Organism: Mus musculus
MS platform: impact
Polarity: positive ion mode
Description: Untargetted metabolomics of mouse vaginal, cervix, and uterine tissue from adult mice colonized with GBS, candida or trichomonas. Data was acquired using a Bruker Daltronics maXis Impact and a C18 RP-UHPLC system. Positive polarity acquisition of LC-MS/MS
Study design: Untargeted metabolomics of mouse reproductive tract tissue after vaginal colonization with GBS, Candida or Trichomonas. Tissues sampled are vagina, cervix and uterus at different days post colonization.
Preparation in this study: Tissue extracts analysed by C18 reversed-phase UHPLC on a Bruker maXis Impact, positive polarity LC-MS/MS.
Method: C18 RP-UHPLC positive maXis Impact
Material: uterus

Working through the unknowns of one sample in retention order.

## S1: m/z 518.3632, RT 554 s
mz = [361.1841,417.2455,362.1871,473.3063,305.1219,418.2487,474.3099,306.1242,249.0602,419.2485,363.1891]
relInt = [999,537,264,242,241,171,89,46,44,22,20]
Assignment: Mass differences fit C2H7N to 473.3063. Formula candidates: C27H52NO8+ (score 0.09, explains 71%).

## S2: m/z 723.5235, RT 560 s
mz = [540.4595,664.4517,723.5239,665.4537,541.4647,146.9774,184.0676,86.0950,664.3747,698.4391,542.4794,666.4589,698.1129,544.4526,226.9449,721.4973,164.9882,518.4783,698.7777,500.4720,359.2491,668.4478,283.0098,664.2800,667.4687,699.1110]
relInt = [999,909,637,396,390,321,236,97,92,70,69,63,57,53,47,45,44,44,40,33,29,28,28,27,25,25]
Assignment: Mass differences fit C3H9N to 664.4517. Fragments with one fitting formula: 86.0950 C5H12N+.

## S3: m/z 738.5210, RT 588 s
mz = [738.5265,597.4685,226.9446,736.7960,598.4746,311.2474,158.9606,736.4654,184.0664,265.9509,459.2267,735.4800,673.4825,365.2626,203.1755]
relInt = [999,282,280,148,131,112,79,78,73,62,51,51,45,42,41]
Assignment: Tentative composition C40H77KNO8+. Another ion of the same compound would help confirm this.
